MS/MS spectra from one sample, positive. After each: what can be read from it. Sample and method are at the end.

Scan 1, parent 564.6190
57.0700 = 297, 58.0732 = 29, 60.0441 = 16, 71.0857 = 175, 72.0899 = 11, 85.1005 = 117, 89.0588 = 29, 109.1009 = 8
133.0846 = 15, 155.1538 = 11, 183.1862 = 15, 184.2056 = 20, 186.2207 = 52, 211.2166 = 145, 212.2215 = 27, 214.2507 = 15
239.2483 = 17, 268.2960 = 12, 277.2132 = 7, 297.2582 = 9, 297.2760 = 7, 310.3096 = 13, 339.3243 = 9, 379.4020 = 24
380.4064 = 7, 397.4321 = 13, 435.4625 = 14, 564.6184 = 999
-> Likely formula C37H77N3 ([M+H]+, ion C37H78N3+). Estimated probability 0.71. tR 568 s.
Structure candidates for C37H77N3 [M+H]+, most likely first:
  CCCCCCCCCCCCN=C(NCCCCCCCCCCCC)NCCCCCCCCCCCC (in silico) (0.09)
  CCCCCCCCCCCCN=C(N)N(CCCCCCCCCCCC)CCCCCCCCCCCC (in silico) (0.05)
  not listed (0.86)
Annotated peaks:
  57.0700 C4H9+
  71.0857 C5H11+
  85.1005 C6H13+
  184.2056 C12H26N+
  186.2207 C12H28N+
  211.2166 C13H27N2+
  379.4020 C25H51N2+ (C12H27N lost)
  564.6184 C37H78N3+ (precursor)

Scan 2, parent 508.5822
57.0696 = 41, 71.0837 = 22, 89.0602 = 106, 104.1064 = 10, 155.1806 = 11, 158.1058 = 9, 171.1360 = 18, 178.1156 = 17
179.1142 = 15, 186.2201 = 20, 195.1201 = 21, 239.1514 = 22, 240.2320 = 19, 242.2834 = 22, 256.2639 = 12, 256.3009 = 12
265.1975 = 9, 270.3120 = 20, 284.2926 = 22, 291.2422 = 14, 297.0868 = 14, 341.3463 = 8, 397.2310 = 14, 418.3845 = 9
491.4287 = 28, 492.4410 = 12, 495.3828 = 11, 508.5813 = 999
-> Best ion formula, uncertain: C35H74N+. A better scan would help confirm this. tR 548 s.

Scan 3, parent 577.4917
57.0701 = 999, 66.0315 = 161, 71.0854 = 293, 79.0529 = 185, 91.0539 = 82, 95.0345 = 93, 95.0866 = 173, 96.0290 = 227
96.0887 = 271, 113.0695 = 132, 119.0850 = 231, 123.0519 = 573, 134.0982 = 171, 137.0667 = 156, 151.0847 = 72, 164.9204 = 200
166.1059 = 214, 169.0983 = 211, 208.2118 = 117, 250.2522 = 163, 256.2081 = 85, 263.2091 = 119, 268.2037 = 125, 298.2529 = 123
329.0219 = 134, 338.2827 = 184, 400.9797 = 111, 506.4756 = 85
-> Ranked ion formulas (unconfirmed): C35H65N2O4+, score 0.10. By mass alone: 119.0850 C9H11+, 95.0345 C3H3N4+, 91.0539 C7H7+, 71.0854 C5H11+, 57.0701 C4H9+. tR 656 s.

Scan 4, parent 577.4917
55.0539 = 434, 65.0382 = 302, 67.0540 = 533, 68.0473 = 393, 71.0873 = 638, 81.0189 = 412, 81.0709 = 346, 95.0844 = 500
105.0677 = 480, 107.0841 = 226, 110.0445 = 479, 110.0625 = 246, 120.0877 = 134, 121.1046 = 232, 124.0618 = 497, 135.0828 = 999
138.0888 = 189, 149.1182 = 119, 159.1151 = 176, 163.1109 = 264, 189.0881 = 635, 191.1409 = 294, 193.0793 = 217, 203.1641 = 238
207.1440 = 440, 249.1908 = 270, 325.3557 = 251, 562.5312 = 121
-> By mass alone: 163.1109 C11H15O+, 95.0844 C7H11+, 67.0540 C5H7+, 65.0382 C5H5+, 55.0539 C4H7+. tR 663 s.

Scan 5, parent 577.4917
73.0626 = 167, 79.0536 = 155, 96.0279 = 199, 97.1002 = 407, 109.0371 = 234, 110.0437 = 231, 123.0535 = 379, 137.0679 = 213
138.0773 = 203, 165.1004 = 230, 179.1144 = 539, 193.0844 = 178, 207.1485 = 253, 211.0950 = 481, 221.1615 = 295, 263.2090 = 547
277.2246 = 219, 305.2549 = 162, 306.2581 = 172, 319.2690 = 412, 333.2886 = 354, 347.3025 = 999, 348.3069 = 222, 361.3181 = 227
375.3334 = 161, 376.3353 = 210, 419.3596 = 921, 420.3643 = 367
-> By mass alone: 97.1002 C7H13+, 79.0536 C6H7+. tR 663 s.

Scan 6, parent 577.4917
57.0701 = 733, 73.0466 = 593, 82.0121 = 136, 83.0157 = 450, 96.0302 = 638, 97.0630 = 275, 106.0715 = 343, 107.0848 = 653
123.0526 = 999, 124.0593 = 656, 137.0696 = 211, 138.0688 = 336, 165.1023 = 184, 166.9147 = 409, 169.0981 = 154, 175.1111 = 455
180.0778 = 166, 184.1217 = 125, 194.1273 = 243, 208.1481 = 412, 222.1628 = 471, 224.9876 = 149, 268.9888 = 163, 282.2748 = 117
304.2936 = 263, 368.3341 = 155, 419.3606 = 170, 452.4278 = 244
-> By mass alone: 107.0848 C8H11+, 57.0701 C4H9+. tR 662 s.

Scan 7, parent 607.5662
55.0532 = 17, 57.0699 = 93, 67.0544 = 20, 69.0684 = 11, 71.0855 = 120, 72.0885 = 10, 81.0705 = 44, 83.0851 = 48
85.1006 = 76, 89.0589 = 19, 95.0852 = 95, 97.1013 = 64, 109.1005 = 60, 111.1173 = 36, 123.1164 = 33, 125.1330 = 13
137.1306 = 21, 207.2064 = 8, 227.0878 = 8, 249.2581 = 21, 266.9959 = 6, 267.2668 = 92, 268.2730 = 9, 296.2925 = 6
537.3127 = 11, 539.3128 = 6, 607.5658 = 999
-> Likely formula C39H76O5 ([M+H-H2O]+, ion C39H75O4+). Likely class: Glycerolipids. Estimated probability 0.87. tR 658 s.
Annotated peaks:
  55.0532 C4H7+
  57.0699 C4H9+
  67.0544 C5H7+
  71.0855 C5H11+
  83.0851 C6H11+
  85.1006 C6H13+
  95.0852 C7H11+
  97.1013 C7H13+
  109.1005 C8H13+
  111.1173 C8H15+
  123.1164 C9H15+
  267.2668 C18H35O+
  607.5658 C39H75O4+ (precursor)

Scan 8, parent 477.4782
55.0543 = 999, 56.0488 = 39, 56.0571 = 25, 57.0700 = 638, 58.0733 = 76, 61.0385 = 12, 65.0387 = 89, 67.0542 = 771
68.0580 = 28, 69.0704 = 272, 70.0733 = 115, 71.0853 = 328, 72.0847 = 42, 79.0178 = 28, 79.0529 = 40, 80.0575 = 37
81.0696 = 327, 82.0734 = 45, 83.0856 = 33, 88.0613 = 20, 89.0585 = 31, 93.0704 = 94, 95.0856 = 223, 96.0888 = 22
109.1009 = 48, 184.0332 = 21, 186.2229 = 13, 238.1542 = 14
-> Best ion formula, uncertain: C31H61N2O+. Estimated probability 0.72. tR 650 s.
Annotated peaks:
  55.0543 C4H7+
  57.0700 C4H9+
  65.0387 C5H5+
  67.0542 C5H7+
  69.0704 C5H9+
  71.0853 C5H11+
  79.0529 C6H7+
  81.0696 C6H9+
  93.0704 C7H9+
  95.0856 C7H11+
  109.1009 C8H13+

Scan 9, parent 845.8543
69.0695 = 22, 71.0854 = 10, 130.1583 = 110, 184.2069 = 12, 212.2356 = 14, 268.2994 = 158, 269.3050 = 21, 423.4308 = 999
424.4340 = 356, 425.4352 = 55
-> Likely formula C27H54N2O ([2M+H]+, ion C54H109N4O2+). This ion alone may not settle the call. Estimated probability 0.78. tR 600 s.
Annotated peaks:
  130.1583 C8H20N+
  268.2994 C18H38N+
  423.4308 C27H55N2O+

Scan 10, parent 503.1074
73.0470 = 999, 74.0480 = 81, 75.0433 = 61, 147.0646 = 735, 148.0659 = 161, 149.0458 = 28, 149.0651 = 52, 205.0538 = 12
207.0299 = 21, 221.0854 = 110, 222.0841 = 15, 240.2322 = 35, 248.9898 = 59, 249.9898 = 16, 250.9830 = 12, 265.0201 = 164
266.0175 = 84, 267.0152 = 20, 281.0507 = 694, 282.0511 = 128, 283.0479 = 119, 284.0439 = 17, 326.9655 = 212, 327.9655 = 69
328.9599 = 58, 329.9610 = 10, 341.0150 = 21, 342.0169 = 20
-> Likely siloxane background ion. Estimated probability 0.95. tR 621 s.

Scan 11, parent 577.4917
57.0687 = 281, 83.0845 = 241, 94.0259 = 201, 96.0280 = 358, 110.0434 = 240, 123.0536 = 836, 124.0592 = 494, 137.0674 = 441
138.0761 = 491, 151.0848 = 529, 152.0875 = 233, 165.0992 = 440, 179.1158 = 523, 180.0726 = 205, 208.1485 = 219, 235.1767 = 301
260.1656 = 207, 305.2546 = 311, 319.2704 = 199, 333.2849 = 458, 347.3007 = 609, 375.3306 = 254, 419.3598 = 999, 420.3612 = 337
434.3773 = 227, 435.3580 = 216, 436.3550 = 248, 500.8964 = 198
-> By mass alone: 83.0845 C6H11+. tR 656 s.

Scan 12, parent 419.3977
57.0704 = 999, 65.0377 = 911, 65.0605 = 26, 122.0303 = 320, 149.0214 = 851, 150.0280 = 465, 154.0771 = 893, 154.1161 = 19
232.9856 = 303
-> Ranked ion formulas (unconfirmed): C27H51N2O+, score 0.28. By mass alone: 65.0377 C5H5+, 57.0704 C4H9+. tR 582 s.

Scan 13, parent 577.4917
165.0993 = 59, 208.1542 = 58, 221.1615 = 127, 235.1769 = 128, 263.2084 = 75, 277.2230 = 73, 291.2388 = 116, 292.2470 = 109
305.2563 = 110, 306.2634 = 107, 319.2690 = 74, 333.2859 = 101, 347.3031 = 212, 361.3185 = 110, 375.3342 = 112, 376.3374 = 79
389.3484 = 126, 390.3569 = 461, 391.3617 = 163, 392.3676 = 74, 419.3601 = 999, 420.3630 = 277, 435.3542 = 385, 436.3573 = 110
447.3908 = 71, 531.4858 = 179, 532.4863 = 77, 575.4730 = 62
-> Ranked ion formulas (unconfirmed): C35H65N2O4+, score 0.19. Mass differences fit CH2O2 to 531.4858. tR 654 s.

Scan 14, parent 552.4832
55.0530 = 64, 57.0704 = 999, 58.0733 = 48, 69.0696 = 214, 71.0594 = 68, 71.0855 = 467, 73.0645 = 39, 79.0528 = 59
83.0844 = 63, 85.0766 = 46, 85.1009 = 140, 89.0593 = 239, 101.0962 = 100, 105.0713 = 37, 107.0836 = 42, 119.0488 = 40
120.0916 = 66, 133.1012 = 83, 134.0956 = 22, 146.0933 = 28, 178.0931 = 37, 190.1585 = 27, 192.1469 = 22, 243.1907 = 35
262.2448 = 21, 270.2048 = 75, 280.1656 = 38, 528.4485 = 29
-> Best ion formula, uncertain: C30H66NO7+. Estimated probability 0.58. tR 551 s.
Structure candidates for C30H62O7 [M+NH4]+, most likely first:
  CCCCCCCCCCCCCCCCCCOCCOCCOCCOCCOCCOCCO (0.38)
  not listed (0.62)
Annotated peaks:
  55.0530 C4H7+
  57.0704 C4H9+
  69.0696 C5H9+
  71.0855 C5H11+
  83.0844 C6H11+
  85.1009 C6H13+
  101.0962 C6H13O+
  119.0488 C8H7O+
  133.1012 C10H13+
  270.2048 C15H28NO3+

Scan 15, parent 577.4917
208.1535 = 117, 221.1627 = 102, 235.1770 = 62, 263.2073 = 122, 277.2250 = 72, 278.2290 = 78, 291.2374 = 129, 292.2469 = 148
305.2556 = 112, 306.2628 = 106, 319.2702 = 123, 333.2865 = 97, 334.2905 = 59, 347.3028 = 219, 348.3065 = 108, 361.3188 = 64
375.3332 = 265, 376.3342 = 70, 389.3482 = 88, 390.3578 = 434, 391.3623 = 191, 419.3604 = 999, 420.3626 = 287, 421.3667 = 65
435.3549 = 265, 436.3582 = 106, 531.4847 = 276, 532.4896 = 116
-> Ranked ion formulas (unconfirmed): C35H65N2O4+, score 0.16. Mass differences fit CH2O2 to 531.4847. tR 663 s.

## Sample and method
Organism: Tunicata
Acquired on: 6545 Q-TOF LC/MS
Preparation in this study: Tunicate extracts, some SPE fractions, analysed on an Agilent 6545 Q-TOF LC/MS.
Material: tunicate
Method: Agilent 6545 Q-TOF LC/MS
Data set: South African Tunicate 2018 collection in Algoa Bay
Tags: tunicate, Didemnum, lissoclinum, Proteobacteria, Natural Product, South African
